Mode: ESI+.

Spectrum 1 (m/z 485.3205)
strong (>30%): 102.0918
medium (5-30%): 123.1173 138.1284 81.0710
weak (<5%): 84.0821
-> Fragments with one fitting formula: 138.1284 C9H16N+, 102.0918 C5H12NO+, 81.0710 C6H9+. No confident formula. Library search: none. RT = 216 s

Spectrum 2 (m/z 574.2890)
strong (>30%): 216.1229 [C10H18NO4+] 159.0652 [C7H11O4+] 123.1170 574.2899 [precursor] 360.1650 [C16H26NO8+] 202.1072 [C9H16NO4+]
medium (5-30%): 373.1967 125.0962 [C8H13O+] 99.0445 [C5H7O2+] 81.0704 [C6H9+] 102.0916 [C5H12NO+] 374.2002 84.0814 [C5H10N+] 115.0392 [C5H7O3+] 326.1956 [C17H28NO5+] 361.1677 217.1264 145.0498 [C6H9O4+] 124.1203 107.0857 [C8H11+] 160.0686 203.1136 327.2045
weak (<5%): 242.1433 176.0937 95.0869 216.0937
-> Ion formula probably C27H44NO12+. A better scan would help confirm this. Estimated probability 0.70. RT = 190 s

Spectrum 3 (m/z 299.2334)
strong (>30%): 123.1170 86.0605 [C4H8NO+] 168.1381 [C10H18NO+] 81.0704 [C6H9+]
medium (5-30%): 193.1414 95.0870 97.0662 123.0822 102.0928 137.0977 109.1021 [C8H13+] 202.1083 124.1209 89.0609 125.0973 [C8H13O+] 140.1445 [C9H18N+] 112.0772 109.0665 253.1823 107.0865 [C8H11+] 245.1571 165.0925
weak (<5%): 193.1243 101.0609 [C5H9O2+] 124.1133 [C8H14N+] 121.1023 [C9H13+] 83.0502 [C5H7O+] 115.0770 100.0767 [C5H10NO+] 115.0398 [C5H7O3+] 133.0868 84.0817 [C5H10N+] 195.1413 111.0452 [C6H7O2+] 182.8846 99.0817
-> Ion formula probably C16H31N2O3+. This ion alone may not settle the call. Estimated probability 0.69. RT = 217 s

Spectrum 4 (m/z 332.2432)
strong (>30%): 149.0599 [C9H9O2+] 123.1171 113.0614
medium (5-30%): 144.1035 200.1657 [C11H22NO2+] 95.0869 109.1023 [C8H13+] 97.0658 [C6H9O+] 85.0664 78.0560 150.0647 99.0453 [C5H7O2+] 105.0348 [C7H5O+] 202.1086 [C9H16NO4+] 123.0815 [C8H11O+] 81.0711 [C6H9+] 305.3652
-> Ion formula probably C17H34NO5+. Estimated probability 0.53. RT = 231 s

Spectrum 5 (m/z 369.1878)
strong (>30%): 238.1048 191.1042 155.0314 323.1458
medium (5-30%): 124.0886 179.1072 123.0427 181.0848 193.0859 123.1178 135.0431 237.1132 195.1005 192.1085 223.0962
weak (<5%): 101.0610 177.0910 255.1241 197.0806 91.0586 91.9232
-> Mass differences fit C2H6O to 323.1458. No confident formula. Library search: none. RT = 220 s

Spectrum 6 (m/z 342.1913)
strong (>30%): 123.1170 168.1385 [C10H18NO+] 86.0606 [C4H8NO+]
medium (5-30%): 342.1918 [precursor] 163.0755 [C10H11O2+] 81.0713 100.0772 102.0927 105.0348 [C7H5O+] 112.0772 202.1094
weak (<5%): 169.1434 152.1084 [C9H14NO+] 124.1211 145.0512 101.0247 95.0866 206.9325 224.9425
-> Ion formula probably C17H28NO6+. Estimated probability 0.53. RT = 190 s

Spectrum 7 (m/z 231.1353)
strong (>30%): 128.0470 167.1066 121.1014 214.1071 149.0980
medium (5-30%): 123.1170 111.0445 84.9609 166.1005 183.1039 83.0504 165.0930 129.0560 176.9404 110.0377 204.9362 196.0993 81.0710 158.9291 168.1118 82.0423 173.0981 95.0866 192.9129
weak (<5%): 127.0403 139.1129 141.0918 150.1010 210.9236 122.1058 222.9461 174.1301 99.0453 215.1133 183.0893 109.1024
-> Ion formula probably C13H20NaO2+. This ion alone may not settle the call. RT = 192 s

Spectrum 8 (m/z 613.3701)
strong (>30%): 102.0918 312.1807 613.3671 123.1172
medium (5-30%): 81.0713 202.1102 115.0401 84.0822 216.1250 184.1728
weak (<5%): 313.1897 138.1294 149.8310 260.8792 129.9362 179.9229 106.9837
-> Fragments with one fitting formula: 115.0401 C5H7O3+, 102.0918 C5H12NO+. No confident formula. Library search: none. RT = 198 s

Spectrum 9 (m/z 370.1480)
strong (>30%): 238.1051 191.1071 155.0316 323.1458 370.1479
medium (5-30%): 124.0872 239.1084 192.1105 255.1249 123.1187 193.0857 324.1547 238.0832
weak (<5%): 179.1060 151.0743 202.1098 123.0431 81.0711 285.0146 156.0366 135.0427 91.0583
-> Mass differences fit C5H8O4 to 238.1051. Fragments with one fitting formula: 124.0872 C6H10N3+. No confident formula. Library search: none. RT = 222 s

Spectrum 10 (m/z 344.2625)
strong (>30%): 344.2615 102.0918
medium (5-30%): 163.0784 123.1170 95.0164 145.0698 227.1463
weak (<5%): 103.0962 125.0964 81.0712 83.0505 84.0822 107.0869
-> Candidate ion formulas, none certain: C19H38NO2S+ (54% of fragment height). Top candidate: [M+H]+ of C19H37NO2S. Assuming C19H38NO2S+: fragments: 227.1463 C13H23OS+, 163.0784 C7H15O2S+, 125.0964 C8H13O+, 102.0918 C5H12NO+, 95.0164 C2H7O2S+. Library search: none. RT = 197 s

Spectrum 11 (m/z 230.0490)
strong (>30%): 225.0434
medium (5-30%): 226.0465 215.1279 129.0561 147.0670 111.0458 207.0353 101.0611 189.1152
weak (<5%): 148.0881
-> Likely siloxane background ion. Estimated probability 0.95. RT = 222 s

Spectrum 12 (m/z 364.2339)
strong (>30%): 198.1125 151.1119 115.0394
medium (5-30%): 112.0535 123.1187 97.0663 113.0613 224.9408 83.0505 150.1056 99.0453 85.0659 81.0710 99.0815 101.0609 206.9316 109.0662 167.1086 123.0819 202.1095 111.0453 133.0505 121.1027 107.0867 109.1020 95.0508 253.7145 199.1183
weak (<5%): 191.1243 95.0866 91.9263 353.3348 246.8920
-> Fragments with one fitting formula: 115.0394 C5H7O3+, 109.1020 C8H13+, 107.0867 C8H11+, 99.0815 C6H11O+, 85.0659 C5H9O+. Candidate ion formulas, none certain: C17H34NO7+ (34% of fragment height). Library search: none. RT = 220 s

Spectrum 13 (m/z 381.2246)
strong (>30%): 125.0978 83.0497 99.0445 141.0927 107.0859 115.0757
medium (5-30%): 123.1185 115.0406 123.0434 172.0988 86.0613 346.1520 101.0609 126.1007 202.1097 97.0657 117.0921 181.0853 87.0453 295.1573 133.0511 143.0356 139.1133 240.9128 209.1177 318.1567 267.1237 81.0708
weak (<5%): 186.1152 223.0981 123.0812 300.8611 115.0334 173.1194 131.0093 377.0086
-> Fragments with one fitting formula: 117.0921 C6H13O2+, 115.0757 C6H11O2+, 107.0859 C8H11+, 99.0445 C5H7O2+, 97.0657 C6H9O+, 83.0497 C5H7O+, 81.0708 C6H9+. No confident formula. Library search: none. RT = 197 s

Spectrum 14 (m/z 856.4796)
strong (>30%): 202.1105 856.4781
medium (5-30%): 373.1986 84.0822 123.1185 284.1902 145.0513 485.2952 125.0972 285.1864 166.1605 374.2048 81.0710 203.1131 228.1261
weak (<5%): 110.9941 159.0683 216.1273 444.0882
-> Fragments with one fitting formula: 145.0513 C7H5N4+, 125.0972 C8H13O+. No confident formula. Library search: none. RT = 188 s

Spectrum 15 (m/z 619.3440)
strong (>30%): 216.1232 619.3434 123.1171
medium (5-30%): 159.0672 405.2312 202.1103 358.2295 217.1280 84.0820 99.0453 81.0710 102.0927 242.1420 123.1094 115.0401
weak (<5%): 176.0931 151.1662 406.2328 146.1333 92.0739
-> Fragments with one fitting formula: 115.0401 C5H7O3+. No confident formula. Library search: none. RT = 192 s

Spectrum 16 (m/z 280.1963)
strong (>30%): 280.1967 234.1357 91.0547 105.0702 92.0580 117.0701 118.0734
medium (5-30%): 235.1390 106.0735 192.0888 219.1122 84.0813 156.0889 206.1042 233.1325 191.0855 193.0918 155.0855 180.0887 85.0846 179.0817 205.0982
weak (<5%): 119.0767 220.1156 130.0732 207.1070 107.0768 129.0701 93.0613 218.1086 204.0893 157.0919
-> No confident formula. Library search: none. RT = 229 s

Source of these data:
Listed for the study as a whole: Homo sapiens, environmental samples
MS platform: Orbitrap (Q-Exactive)
Study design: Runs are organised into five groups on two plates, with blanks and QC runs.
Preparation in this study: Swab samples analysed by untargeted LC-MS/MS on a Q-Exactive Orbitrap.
Material: swab
